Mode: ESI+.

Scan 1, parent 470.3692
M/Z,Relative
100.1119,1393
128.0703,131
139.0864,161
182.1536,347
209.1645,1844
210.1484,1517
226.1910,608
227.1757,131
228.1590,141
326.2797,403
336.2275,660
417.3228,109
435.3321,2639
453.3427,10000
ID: Tentatively O=C1CCCCC(=O)NCCCCCCNC(=O)CCCCC(=O)NCCCCCCN1 (C24H44N4O4, [M+NH4]+). Likely class: Lactams. Confidence 0.68. It comes off at 162 s.
Possible structures for C24H44N4O4 [M+NH4]+ (probability): O=C1CCCCC(=O)NCCCCCCNC(=O)CCCCC(=O)NCCCCCCN1: 0.68 | not listed: 0.32
Fragment ions: 453.3427 = C24H45N4O4+ (NH3 lost) | 435.3321 = C24H43N4O3+ (H2O + NH3 lost) | 326.2797 = C18H36N3O2+ | 226.1910 = C12H24N3O+ | 210.1484 = C12H20NO2+ | 209.1645 = C12H21N2O+ | 100.1119 = C6H14N+

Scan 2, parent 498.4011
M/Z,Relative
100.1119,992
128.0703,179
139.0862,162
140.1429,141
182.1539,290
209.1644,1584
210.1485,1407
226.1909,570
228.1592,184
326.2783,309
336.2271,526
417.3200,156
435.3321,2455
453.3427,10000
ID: Mass differences fit C2H7N to 453.3427. Low-mass fragments fit 100.1119 C6H14N+. It comes off at 162 s.

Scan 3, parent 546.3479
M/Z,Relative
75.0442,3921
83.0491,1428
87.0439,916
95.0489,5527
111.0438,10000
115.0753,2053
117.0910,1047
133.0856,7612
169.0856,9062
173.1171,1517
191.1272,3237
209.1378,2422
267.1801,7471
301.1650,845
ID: Best ion formula, uncertain: C24H52NO12+. This ion alone may not settle the call. Confidence 0.78. It comes off at 163 s.
Fragment ions: 267.1801 = C12H27O6+ | 209.1378 = C9H21O5+ | 191.1272 = C9H19O4+ | 173.1171 = C9H17O3+ | 169.0856 = C9H13O3+ | 133.0856 = C6H13O3+ | 117.0910 = C6H13O2+ | 115.0753 = C6H11O2+ | 111.0438 = C6H7O2+ | 95.0489 = C6H7O+ | 87.0439 = C4H7O2+ | 83.0491 = C5H7O+ | 75.0442 = C3H7O2+

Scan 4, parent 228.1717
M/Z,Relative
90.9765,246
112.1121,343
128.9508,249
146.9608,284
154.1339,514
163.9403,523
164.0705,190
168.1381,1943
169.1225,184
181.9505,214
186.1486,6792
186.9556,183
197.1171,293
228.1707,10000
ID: Best ion formula, uncertain: C11H22N3O2+. Confidence 0.69. It comes off at 165 s.
Fragment ions: 228.1707 = C11H22N3O2+ (precursor) | 186.1486 = C10H20NO2+ (CH2N2 lost) | 168.1381 = C10H18NO+ (CH4N2O lost) | 154.1339 = C8H16N3+ (C3H6O2 lost) | 112.1121 = C7H14N+

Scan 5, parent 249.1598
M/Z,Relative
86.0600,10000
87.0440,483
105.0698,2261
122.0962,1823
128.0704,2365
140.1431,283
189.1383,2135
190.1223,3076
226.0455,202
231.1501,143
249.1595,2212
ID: Likely 4-acetamido-N-(2-phenylethyl)butanamide, CC(=O)NCCCC(=O)NCCc1ccccc1 (C14H20N2O2, [M+H]+). Likely class: Carboxylic acids and derivatives. Confidence 0.82. It comes off at 167 s.
Possible structures for C14H20N2O2 [M+H]+ (probability): 4-acetamido-N-(2-phenylethyl)butanamide, CC(=O)NCCCC(=O)NCCc1ccccc1: 0.82 | not listed: 0.18
Fragment ions: 249.1595 = C14H21N2O2+ (precursor) | 190.1223 = C12H16NO+ (*CCCC(=O)NCCc1ccccc1) | 189.1383 = C12H17N2+ (C2H4O2 lost) | 128.0704 = C6H10NO2+ (*C(=O)CCCNC(C)=O) | 122.0962 = C8H12N+ (*NCCc1ccccc1) | 105.0698 = C8H9+ (*CCc1ccccc1) | 87.0440 = C4H7O2+ | 86.0600 = C4H8NO+ (*CCNC(C)=O)

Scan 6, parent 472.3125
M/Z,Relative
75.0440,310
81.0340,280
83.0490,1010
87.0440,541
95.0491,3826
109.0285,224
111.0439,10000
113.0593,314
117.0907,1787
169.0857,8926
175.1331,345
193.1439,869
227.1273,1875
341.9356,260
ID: Low-mass fragments fit 117.0907 C6H13O2+, 111.0439 C6H7O2+, 95.0491 C6H7O+, 87.0440 C4H7O2+, 83.0490 C5H7O+. Ranked ion formulas (unconfirmed): C21H46NO10+ (score 0.15, explains 95%). It comes off at 169 s.

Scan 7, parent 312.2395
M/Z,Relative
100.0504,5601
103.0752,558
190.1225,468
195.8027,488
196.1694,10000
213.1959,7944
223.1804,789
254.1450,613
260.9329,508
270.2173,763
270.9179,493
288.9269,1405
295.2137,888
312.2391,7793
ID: Ranked ion formulas (unconfirmed): C15H30N5O2+ (score 0.70, explains 65%). The first would be C15H29N5O2 as [M+H]+. Under C15H30N5O2+: main product ions: 270.2173 C14H28N3O2+, 223.1804 C13H23N2O+, 213.1959 C12H25N2O+, 196.1694 C12H22NO+, 190.1225 C12H16NO+, 103.0752 C5H11O2+, 100.0504 C3H6N3O+. It comes off at 173 s.

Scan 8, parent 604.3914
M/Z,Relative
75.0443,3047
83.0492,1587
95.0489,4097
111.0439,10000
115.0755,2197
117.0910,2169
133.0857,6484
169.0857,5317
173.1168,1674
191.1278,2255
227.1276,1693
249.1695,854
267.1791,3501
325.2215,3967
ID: Low-mass fragments fit 173.1168 C9H17O3+, 133.0857 C6H13O3+, 117.0910 C6H13O2+, 115.0755 C6H11O2+, 111.0439 C6H7O2+, 95.0489 C6H7O+, 83.0492 C5H7O+, 75.0443 C3H7O2+. It comes off at 174 s.

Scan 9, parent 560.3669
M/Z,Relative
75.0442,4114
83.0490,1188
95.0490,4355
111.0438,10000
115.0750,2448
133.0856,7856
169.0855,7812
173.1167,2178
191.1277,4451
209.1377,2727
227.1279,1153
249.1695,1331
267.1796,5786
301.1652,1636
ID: Low-mass fragments fit 173.1167 C9H17O3+, 133.0856 C6H13O3+, 115.0750 C6H11O2+, 111.0438 C6H7O2+, 95.0490 C6H7O+, 83.0490 C5H7O+, 75.0442 C3H7O2+. Ranked ion formulas (unconfirmed): C29H51N3NaO6+ (score 0.15, explains 100%). It comes off at 175 s.

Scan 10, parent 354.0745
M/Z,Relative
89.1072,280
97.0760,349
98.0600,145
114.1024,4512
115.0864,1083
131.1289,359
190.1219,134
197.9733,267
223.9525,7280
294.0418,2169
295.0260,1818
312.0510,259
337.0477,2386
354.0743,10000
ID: Mass differences fit NH3 to 337.0477. Low-mass fragments fit 115.0864 C5H11N2O+, 114.1024 C5H12N3+. It comes off at 176 s.

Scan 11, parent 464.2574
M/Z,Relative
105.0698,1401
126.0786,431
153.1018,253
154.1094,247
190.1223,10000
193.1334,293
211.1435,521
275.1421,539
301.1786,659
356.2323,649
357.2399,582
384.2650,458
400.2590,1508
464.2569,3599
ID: Ranked ion formulas (unconfirmed): C24H38N3O4S+ (score 0.57, explains 97%). The first would be C24H37N3O4S as [M+H]+. Under C24H38N3O4S+: main product ions: 400.2590 C23H34N3O3+, 384.2650 C23H34N3O2+, 356.2323 C21H30N3O2+, 301.1786 C19H25O3+, 275.1421 C12H23N2O3S+, 211.1435 C11H19N2O2+, 190.1223 C12H16NO+, 105.0698 C8H9+. It comes off at 176 s.

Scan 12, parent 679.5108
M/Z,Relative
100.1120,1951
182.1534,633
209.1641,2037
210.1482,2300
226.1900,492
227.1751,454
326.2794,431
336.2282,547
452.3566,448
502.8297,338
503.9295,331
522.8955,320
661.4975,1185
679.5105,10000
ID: [M+H]+ of C36H66N6O6; a weak lead is O=C1CCCCC(=O)NCCCCCCNC(=O)CCCCC(=O)NCCCCCCNC(=O)CCCCC(=O)NCCCCCCN1 or something close to it. Likely class: Lactams. Confidence 0.51. It comes off at 178 s.
Possible structures for C36H66N6O6 [M+H]+ (probability): O=C1CCCCC(=O)NCCCCCCNC(=O)CCCCC(=O)NCCCCCCNC(=O)CCCCC(=O)NCCCCCCN1: 0.35 | not listed: 0.65
Fragment ions: 679.5105 = C36H67N6O6+ (precursor) | 336.2282 = C18H30N3O3+ | 326.2794 = C18H36N3O2+ | 227.1751 = C12H23N2O2+ | 210.1482 = C12H20NO2+ | 209.1641 = C12H21N2O+ | 182.1534 = C11H20NO+ | 100.1120 = C6H14N+

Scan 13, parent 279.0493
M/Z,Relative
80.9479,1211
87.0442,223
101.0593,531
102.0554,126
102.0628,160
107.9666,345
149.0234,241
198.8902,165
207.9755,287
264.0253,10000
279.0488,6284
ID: Ranked ion formulas (unconfirmed): C13H11O7+ (score 0.87, explains 59%). The first would be C13H10O7 as [M+H]+. It comes off at 179 s.

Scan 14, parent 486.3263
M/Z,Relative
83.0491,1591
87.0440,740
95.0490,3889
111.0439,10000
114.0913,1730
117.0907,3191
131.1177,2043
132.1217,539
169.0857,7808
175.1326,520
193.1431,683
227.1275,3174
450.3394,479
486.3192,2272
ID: Low-mass fragments fit 131.1177 C6H15N2O+, 117.0907 C6H13O2+, 114.0913 C6H12NO+, 111.0439 C6H7O2+, 95.0490 C6H7O+, 87.0440 C4H7O2+, 83.0491 C5H7O+. Ranked ion formulas (unconfirmed): C22H48NO10+ (score 0.44, explains 75%). It comes off at 181 s.

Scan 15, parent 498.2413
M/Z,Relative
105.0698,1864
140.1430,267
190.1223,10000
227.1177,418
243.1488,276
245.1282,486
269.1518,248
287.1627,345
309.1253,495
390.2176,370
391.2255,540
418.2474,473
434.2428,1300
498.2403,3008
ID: Ranked ion formulas (unconfirmed): C27H36N3O4S+ (score 0.51, explains 100%). The first would be C27H35N3O4S as [M+H]+. Under C27H36N3O4S+: fragments: 434.2428 C26H32N3O3+, 418.2474 C26H32N3O2+, 391.2255 C26H31O3+, 309.1253 C15H21N2O3S+, 245.1282 C14H17N2O2+, 227.1177 C14H15N2O+, 190.1223 C12H16NO+, 105.0698 C8H9+. It comes off at 182 s.

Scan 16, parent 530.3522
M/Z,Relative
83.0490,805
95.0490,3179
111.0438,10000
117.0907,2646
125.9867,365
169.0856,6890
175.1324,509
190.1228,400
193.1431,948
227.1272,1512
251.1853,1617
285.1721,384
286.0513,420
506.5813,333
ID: Best ion formula, uncertain: C24H52NO11+. This scan alone may not settle the call. Confidence 0.67. It comes off at 182 s.
Fragment ions: 251.1853 = C12H27O5+ | 227.1272 = C12H19O4+ | 193.1431 = C9H21O4+ | 175.1324 = C9H19O3+ | 169.0856 = C9H13O3+ | 117.0907 = C6H13O2+ | 111.0438 = C6H7O2+ | 95.0490 = C6H7O+ | 83.0490 = C5H7O+

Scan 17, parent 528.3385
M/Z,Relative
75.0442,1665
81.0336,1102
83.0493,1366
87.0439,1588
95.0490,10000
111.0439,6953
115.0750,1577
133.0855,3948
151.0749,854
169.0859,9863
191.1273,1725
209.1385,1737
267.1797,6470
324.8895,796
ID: Low-mass fragments fit 169.0859 C9H13O3+, 133.0855 C6H13O3+, 115.0750 C6H11O2+, 111.0439 C6H7O2+, 95.0490 C6H7O+, 87.0439 C4H7O2+, 83.0493 C5H7O+, 81.0336 C5H5O+, 75.0442 C3H7O2+. Ranked ion formulas (unconfirmed): C24H50NO11+ (score 0.36, explains 94%). It comes off at 183 s.

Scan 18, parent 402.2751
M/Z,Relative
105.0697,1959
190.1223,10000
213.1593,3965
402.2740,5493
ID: Likely formula C23H35N3O3 ([M+H]+, ion C23H36N3O3+). Confidence 0.88. It comes off at 183 s.
Fragment ions: 402.2740 = C23H36N3O3+ (precursor) | 213.1593 = C11H21N2O2+ | 190.1223 = C12H16NO+ | 105.0697 = C8H9+

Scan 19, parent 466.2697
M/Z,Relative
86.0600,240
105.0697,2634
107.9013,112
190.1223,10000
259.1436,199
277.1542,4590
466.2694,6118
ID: Ranked ion formulas (unconfirmed): C27H36N3O4+ (score 0.89, explains 96%). The first would be C27H35N3O4 as [M+H]+. Under C27H36N3O4+: assigned ions: 277.1542 C15H21N2O3+, 190.1223 C12H16NO+, 105.0697 C8H9+. It comes off at 184 s.

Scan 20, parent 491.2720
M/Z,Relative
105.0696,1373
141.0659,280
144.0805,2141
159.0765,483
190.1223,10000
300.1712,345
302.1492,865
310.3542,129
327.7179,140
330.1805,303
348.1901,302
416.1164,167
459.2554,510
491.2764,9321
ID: Low-mass fragments fit 144.0805 C10H10N+, 105.0696 C8H9+. It comes off at 186 s.

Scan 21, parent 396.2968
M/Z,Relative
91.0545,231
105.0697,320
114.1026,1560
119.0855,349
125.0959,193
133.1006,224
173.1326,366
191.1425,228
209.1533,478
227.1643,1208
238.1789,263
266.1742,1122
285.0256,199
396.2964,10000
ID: Ranked ion formulas (unconfirmed): C20H38N5O3+ (score 0.58, explains 95%). The first would be C20H37N5O3 as [M+H]+. Under C20H38N5O3+: main product ions: 266.1742 C15H24NO3+, 238.1789 C14H24NO2+, 227.1643 C13H23O3+, 209.1533 C13H21O2+, 191.1425 C13H19O+, 173.1326 C13H17+, 133.1006 C10H13+, 125.0959 C8H13O+, 119.0855 C9H11+, 114.1026 C5H12N3+, 105.0697 C8H9+, 91.0545 C7H7+. It comes off at 188 s.

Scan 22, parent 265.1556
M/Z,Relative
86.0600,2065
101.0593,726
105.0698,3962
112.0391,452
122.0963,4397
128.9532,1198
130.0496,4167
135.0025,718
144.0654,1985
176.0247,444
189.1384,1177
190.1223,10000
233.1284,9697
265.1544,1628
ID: Tentatively methyl N-[4-oxo-4-(2-phenylethylamino)butyl]carbamate, COC(=O)NCCCC(=O)NCCc1ccccc1 (C14H20N2O3, [M+H]+). Likely class: Carboxylic acids and derivatives. Confidence 0.66. It comes off at 189 s.
Possible structures for C14H20N2O3 [M+H]+ (probability): methyl N-[4-oxo-4-(2-phenylethylamino)butyl]carbamate, COC(=O)NCCCC(=O)NCCc1ccccc1: 0.66 | not listed: 0.34
Fragment ions: 265.1544 = C14H21N2O3+ (precursor) | 233.1284 = C13H17N2O2+ (CH4O lost) | 190.1223 = C12H16NO+ (C2H5NO2 lost) | 189.1384 = C12H17N2+ (C2H4O3 lost) | 144.0654 = C6H10NO3+ | 130.0496 = C5H8NO3+ | 122.0963 = C8H12N+ | 112.0391 = C5H6NO2+ | 105.0698 = C8H9+ | 101.0593 = C5H9O2+ | 86.0600 = C4H8NO+

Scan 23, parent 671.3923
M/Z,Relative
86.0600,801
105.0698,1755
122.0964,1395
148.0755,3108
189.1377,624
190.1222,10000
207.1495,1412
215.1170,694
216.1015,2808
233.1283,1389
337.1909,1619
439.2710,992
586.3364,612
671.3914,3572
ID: Low-mass fragments fit 122.0964 C8H12N+, 105.0698 C8H9+, 86.0600 C4H8NO+. Ranked ion formulas (unconfirmed): C34H59N2O9S+ (score 0.15, explains 86%). It comes off at 189 s.

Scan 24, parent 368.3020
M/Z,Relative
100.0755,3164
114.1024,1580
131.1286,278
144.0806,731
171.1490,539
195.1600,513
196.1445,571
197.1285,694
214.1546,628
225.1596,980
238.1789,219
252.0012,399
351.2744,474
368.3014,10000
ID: Mass differences fit NH3 to 351.2744. Ranked ion formulas (unconfirmed): C19H38N5O2+ (score 0.89, explains 90%). The first would be C19H37N5O2 as [M+H]+. Under C19H38N5O2+: fragment formulas: 351.2744 C19H35N4O2+, 225.1596 C12H21N2O2+, 214.1546 C10H20N3O2+, 197.1285 C10H17N2O2+, 196.1445 C10H18N3O+, 195.1600 C10H19N4+, 171.1490 C9H19N2O+, 144.0806 C10H10N+, 131.1286 C5H15N4+, 114.1024 C5H12N3+, 100.0755 C5H10NO+. It comes off at 189 s.

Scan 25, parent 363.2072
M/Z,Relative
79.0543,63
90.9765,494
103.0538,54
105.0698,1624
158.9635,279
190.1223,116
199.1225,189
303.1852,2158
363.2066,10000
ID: Mass differences fit C2H4O2 to 303.1852. Low-mass fragments fit 105.0698 C8H9+. Ranked ion formulas (unconfirmed): C23H27N2O2+ (score 0.28, explains 76%). It comes off at 190 s.

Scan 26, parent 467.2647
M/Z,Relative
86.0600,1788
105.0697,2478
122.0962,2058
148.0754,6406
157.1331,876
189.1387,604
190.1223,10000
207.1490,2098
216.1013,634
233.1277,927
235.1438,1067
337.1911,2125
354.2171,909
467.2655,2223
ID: Likely formula C26H34N4O4 ([M+H]+, ion C26H35N4O4+). Confidence 0.82. It comes off at 191 s.
Fragment ions: 467.2655 = C26H35N4O4+ (precursor) | 354.2171 = C21H28N3O2+ | 337.1911 = C21H25N2O2+ | 235.1438 = C13H19N2O2+ | 233.1277 = C13H17N2O2+ | 216.1013 = C13H14NO2+ | 207.1490 = C12H19N2O+ | 190.1223 = C12H16NO+ | 189.1387 = C12H17N2+ | 157.1331 = C8H17N2O+ | 148.0754 = C9H10NO+ | 122.0962 = C8H12N+ | 105.0697 = C8H9+ | 86.0600 = C4H8NO+

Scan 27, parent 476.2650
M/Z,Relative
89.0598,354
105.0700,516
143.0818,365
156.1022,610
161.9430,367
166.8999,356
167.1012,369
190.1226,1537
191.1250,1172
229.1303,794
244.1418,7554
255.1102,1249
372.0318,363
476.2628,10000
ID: Low-mass fragments fit 156.1022 C8H14NO2+, 105.0700 C8H9+. It comes off at 191 s.

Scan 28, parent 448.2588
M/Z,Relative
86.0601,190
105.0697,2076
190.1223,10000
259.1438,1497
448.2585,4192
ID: Likely formula C27H33N3O3 ([M+H]+, ion C27H34N3O3+). Confidence 0.73. It comes off at 192 s.
Fragment ions: 448.2585 = C27H34N3O3+ (precursor) | 259.1438 = C15H19N2O2+ | 190.1223 = C12H16NO+ | 105.0697 = C8H9+

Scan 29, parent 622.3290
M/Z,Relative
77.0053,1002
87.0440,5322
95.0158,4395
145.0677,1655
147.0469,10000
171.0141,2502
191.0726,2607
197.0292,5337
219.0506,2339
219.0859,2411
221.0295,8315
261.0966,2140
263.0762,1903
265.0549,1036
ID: Low-mass fragments fit 87.0440 C4H7O2+. It comes off at 198 s.

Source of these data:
Species: Tunicata
Acquired on: Q Exactive
Preparation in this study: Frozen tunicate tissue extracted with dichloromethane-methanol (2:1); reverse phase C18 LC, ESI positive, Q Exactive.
Strain: Didemnum sp - Orange
Method: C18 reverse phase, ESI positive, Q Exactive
Extract: dichloromethane-methanol (2:1)
Material: tunicate tissue
Title: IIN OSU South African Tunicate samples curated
